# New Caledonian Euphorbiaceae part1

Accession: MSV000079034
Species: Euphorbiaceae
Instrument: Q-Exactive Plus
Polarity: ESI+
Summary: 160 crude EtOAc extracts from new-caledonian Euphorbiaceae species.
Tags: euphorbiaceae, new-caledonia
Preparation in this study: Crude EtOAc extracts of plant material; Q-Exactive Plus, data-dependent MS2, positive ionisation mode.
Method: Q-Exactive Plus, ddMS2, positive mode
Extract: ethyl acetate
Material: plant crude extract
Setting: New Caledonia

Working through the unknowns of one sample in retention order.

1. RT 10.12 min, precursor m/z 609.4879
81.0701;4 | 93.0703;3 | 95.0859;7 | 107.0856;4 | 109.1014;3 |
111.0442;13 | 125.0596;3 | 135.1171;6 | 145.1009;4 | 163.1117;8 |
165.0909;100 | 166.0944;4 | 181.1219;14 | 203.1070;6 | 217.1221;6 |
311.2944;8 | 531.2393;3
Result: By mass alone: 163.1117 C11H15O+, 135.1171 C10H15+, 111.0442 C6H7O2+, 95.0859 C7H11+.

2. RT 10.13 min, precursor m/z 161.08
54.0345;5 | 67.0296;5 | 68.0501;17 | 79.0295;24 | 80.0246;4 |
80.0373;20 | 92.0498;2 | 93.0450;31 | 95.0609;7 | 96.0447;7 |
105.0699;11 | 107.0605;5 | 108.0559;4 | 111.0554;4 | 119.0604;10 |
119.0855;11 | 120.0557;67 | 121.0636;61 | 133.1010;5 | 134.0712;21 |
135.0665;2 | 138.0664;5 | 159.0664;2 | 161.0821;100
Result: By mass alone: 108.0559 C5H6N3+, 107.0605 C6H7N2+, 96.0447 C5H6NO+, 95.0609 C5H7N2+, 93.0450 C5H5N2+, 80.0246 C3H2N3+, 79.0295 C4H3N2+, 67.0296 C3H3N2+.

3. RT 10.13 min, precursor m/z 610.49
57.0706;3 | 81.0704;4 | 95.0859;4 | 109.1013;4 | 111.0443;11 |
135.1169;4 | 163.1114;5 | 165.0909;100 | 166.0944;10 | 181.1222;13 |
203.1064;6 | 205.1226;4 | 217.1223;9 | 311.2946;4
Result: By mass alone: 111.0443 C6H7O2+.

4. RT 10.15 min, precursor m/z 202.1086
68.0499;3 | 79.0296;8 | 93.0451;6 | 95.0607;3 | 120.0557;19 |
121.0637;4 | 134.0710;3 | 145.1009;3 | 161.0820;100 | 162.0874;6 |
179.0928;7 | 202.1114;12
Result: By mass alone: 161.0820 C8H9N4+, 120.0557 C6H6N3+, 93.0451 C5H5N2+, 79.0296 C4H3N2+.

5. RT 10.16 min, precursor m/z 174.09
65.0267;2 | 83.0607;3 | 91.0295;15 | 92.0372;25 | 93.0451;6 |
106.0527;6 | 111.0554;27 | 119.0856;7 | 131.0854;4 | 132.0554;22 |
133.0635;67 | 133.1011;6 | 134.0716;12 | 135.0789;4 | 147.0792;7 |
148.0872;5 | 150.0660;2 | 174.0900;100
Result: By mass alone: 134.0716 C7H8N3+, 132.0554 C7H6N3+, 131.0854 C10H11+, 119.0856 C9H11+.

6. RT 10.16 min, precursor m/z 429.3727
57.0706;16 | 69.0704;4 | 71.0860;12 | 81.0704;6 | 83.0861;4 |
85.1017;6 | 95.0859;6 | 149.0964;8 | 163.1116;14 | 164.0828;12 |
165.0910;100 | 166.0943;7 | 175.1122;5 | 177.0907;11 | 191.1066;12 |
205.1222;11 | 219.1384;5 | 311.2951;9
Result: By mass alone: 163.1116 C11H15O+, 149.0964 C10H13O+, 95.0859 C7H11+, 85.1017 C6H13+, 81.0704 C6H9+, 71.0860 C5H11+.

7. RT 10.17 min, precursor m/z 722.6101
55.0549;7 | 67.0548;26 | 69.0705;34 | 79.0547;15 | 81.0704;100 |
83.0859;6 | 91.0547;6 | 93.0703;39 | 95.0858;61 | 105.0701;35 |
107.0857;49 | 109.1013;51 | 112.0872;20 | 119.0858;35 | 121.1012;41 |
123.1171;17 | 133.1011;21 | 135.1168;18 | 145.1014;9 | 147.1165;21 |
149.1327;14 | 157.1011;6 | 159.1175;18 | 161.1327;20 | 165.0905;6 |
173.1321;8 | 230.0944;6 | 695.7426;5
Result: By mass alone: 161.1327 C12H17+, 159.1175 C12H15+, 157.1011 C12H13+, 149.1327 C11H17+, 145.1014 C11H13+, 135.1168 C10H15+, 133.1011 C10H13+, 123.1171 C9H15+, 119.0858 C9H11+, 112.0872 C5H10N3+, 109.1013 C8H13+, 107.0857 C8H11+, 105.0701 C8H9+, 95.0858 C7H11+, 93.0703 C7H9+, 91.0547 C7H7+, 83.0859 C6H11+, 81.0704 C6H9+, 79.0547 C6H7+.

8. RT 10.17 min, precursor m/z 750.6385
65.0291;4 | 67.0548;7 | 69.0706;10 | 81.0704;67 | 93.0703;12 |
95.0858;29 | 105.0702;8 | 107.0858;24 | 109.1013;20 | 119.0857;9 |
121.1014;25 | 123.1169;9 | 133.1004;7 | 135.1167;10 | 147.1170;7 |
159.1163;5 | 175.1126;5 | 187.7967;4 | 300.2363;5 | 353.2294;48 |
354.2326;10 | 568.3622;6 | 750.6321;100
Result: By mass alone: 147.1170 C11H15+, 135.1167 C10H15+, 123.1169 C9H15+, 119.0857 C9H11+, 109.1013 C8H13+, 107.0858 C8H11+, 105.0702 C8H9+, 95.0858 C7H11+, 93.0703 C7H9+, 81.0704 C6H9+, 67.0548 C5H7+.

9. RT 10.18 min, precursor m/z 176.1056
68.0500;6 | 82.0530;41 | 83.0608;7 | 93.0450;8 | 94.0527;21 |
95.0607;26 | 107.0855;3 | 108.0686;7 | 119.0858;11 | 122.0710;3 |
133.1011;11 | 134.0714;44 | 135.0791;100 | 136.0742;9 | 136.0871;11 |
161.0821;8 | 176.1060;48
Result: By mass alone: 161.0821 C8H9N4+, 136.0871 C7H10N3+, 134.0714 C7H8N3+, 133.1011 C10H13+, 119.0858 C9H11+, 68.0500 C4H6N+.

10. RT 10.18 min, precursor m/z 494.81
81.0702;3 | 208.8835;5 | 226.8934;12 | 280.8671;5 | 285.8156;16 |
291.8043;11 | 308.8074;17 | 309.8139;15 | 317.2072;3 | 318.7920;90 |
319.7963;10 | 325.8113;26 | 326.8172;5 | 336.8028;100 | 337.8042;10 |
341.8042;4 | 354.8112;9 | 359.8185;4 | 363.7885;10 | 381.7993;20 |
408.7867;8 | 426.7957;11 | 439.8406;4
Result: Likely inorganic or metal-containing ion.

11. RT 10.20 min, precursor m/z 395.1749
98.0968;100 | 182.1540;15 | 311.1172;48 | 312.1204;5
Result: By mass alone: 98.0968 C6H12N+.

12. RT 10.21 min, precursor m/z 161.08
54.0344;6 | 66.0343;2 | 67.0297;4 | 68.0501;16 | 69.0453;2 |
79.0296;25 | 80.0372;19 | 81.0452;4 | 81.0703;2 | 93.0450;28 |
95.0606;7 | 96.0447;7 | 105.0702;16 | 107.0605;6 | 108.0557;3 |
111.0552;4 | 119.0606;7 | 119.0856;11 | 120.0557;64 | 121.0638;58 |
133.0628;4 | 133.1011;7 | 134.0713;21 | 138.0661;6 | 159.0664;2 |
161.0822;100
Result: By mass alone: 107.0605 C6H7N2+, 96.0447 C5H6NO+, 95.0606 C5H7N2+, 93.0450 C5H5N2+, 81.0452 C4H5N2+, 79.0296 C4H3N2+.

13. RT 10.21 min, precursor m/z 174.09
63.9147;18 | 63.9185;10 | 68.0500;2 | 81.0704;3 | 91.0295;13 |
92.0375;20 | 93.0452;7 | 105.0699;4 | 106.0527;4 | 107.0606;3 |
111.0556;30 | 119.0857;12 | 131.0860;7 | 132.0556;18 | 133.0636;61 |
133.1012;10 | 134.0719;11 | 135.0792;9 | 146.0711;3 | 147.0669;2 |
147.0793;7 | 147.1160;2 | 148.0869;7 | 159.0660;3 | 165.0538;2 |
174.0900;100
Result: By mass alone: 134.0719 C7H8N3+, 132.0556 C7H6N3+, 131.0860 C10H11+, 119.0857 C9H11+, 107.0606 C6H7N2+, 105.0699 C8H9+.

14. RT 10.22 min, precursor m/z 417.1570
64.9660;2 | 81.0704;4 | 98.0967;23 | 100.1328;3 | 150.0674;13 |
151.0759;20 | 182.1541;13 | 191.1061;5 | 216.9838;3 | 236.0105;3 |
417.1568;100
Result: By mass alone: 151.0759 C9H11O2+, 98.0967 C6H12N+, 81.0704 C6H9+.

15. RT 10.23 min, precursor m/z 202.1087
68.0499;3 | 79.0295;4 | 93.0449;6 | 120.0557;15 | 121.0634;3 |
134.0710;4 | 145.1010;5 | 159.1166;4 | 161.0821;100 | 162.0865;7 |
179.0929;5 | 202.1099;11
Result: By mass alone: 161.0821 C8H9N4+, 120.0557 C6H6N3+, 93.0449 C5H5N2+.

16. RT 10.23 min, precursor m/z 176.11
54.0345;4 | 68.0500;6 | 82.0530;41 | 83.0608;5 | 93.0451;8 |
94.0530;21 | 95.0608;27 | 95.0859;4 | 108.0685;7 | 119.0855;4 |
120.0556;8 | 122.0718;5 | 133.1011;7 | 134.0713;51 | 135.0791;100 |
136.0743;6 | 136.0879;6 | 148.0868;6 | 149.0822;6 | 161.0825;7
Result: No confident match or formula.

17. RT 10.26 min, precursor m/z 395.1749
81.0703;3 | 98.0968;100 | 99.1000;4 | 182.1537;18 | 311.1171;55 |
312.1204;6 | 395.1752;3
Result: By mass alone: 98.0968 C6H12N+.

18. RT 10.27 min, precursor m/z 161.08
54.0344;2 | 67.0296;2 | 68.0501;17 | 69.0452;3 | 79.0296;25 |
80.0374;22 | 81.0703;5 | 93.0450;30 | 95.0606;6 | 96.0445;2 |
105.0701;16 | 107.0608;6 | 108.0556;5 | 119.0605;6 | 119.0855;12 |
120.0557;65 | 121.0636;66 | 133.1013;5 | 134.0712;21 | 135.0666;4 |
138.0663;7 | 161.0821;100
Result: By mass alone: 108.0556 C5H6N3+, 107.0608 C6H7N2+, 95.0606 C5H7N2+, 93.0450 C5H5N2+, 81.0703 C6H9+, 79.0296 C4H3N2+.

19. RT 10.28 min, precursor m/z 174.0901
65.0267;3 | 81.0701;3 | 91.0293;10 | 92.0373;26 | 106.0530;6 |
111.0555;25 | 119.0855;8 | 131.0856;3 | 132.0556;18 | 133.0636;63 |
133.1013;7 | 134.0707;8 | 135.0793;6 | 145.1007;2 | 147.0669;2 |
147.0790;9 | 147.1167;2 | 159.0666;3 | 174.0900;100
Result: By mass alone: 132.0556 C7H6N3+, 119.0855 C9H11+.
